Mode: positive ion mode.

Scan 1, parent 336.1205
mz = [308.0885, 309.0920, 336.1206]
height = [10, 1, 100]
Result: Neutral losses: C2H4 to 308.0885. Likely formula C18H19NO4 ([M+Na]+, ion C18H19NNaO4+). RT 5.3 min.
Candidates for C18H19NO4 [M+Na]+, with the chance of each: Coumarin 314, CCOC(=O)c1cc2cc3c4c(c2oc1=O)CCCN4CCC3: 0.22; none of these: 0.78

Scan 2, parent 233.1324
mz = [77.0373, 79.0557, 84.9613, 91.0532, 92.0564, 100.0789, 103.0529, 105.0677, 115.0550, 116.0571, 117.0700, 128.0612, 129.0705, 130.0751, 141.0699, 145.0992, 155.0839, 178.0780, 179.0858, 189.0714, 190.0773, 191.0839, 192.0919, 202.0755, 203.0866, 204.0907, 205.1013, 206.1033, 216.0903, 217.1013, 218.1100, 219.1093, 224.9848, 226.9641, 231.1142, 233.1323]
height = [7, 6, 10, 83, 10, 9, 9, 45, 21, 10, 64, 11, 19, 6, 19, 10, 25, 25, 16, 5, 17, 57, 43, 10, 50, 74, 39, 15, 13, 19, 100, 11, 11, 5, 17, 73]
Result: Neutral losses: C2H4 to 205.1013. Ion formula C18H17+; adduct and structure open. RT 3.7 min.

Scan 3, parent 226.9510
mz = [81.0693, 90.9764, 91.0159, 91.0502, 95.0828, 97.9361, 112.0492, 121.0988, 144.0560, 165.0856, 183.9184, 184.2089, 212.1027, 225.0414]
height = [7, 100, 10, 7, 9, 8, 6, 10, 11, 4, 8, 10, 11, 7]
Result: Reads as salt cluster ion (C3H3O6Na4+). A better scan would help confirm this. RT 6.7 min.

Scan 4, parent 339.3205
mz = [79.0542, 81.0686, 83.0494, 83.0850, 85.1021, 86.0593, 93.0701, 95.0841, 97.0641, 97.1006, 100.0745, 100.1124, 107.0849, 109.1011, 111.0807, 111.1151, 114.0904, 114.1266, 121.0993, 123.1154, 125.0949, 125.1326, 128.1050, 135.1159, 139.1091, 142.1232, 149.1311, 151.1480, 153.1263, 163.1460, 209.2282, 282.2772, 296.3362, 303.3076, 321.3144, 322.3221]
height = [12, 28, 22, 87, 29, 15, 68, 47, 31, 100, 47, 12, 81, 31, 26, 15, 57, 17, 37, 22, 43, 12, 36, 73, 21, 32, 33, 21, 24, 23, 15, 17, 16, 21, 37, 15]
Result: Small ions: 135.1159 C10H15+, 111.0807 C7H11O+, 109.1011 C8H13+, 107.0849 C8H11+, 97.1006 C7H13+, 93.0701 C7H9+, 85.1021 C6H13+, 83.0850 C6H11+. Formula: undetermined. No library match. RT 6.4 min.

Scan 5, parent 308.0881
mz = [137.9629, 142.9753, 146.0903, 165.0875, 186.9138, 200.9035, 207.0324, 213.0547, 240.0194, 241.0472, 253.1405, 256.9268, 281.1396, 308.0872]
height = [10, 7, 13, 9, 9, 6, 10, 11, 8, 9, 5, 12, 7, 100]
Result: Best ion formula, uncertain: C16H15NNaO4+. Another ion of the same compound would help confirm this. RT 4.7 min.

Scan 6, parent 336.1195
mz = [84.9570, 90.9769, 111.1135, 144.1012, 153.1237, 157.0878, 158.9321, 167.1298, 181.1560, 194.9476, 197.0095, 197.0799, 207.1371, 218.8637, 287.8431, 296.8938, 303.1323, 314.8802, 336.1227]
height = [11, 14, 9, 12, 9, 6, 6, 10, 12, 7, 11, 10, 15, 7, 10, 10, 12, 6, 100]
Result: Best ion formula, uncertain: C18H19NNaO4+. A better scan would help confirm this. RT 5.2 min.

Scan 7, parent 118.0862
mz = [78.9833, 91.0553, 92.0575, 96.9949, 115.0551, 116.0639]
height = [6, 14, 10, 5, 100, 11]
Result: Ion formula C5H12NO2+; adduct and structure open. Much of the strong signal is not assigned to this ion. RT 3.7 min.

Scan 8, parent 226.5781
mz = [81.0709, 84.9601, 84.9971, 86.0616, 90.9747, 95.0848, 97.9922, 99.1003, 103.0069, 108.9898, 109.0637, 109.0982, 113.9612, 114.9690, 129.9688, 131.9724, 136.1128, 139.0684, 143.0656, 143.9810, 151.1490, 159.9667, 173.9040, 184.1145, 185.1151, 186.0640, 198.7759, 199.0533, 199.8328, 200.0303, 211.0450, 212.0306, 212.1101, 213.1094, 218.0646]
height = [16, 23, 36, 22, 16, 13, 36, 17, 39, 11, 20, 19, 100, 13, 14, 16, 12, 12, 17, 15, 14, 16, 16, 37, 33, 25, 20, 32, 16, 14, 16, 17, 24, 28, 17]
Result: Formula: undetermined. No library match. RT 5.4 min.

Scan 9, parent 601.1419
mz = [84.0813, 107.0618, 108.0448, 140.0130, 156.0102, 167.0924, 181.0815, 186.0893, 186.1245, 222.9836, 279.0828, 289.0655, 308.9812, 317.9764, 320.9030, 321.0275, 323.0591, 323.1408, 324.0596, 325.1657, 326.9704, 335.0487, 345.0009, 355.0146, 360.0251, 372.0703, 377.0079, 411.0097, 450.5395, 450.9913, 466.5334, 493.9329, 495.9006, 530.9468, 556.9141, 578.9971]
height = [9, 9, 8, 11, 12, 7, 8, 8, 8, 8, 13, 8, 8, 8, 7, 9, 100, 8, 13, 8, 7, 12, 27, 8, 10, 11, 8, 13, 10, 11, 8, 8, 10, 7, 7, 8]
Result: Small ions: 108.0448 C6H6NO+, 84.0813 C5H10N+. Formula: undetermined. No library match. RT 2.7 min.

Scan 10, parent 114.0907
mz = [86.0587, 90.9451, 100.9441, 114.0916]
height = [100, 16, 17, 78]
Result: Neutral losses: C2H4 to 86.0587. Ion formula C6H12NO+; adduct and structure open. A better scan would help confirm this. RT 2.2 min.

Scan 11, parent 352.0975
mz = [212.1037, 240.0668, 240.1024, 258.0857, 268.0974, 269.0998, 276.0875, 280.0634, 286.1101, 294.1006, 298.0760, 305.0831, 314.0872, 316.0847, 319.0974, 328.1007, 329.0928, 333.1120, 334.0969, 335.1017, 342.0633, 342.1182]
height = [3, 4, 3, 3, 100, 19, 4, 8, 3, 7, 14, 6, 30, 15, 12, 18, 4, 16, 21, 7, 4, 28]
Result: [M+K]+ of C18H19NO4, probably Coumarin 314, CCOC(=O)c1cc2cc3c4c(c2oc1=O)CCCN4CCC3. Much of the strong signal is not assigned to this ion. RT 5.4 min.

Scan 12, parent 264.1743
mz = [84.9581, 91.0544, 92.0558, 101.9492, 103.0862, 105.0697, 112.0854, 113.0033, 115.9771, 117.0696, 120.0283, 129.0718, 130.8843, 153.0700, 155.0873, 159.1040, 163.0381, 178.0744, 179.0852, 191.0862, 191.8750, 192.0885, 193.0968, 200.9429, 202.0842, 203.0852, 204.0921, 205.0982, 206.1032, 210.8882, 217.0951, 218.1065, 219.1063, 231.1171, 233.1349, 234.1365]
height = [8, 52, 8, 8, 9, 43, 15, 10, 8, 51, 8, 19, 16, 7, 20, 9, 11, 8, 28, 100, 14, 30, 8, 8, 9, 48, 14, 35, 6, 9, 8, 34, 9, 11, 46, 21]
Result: Ion formula C19H22N+; adduct and structure open. A better scan would help confirm this. Much of the strong signal is not assigned to this ion. RT 3.7 min.

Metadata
Instrument: maXis
Sample: method: polar C18 reverse phase, positive ESI, maXis Q-ToF; run type: pooled QC
Project: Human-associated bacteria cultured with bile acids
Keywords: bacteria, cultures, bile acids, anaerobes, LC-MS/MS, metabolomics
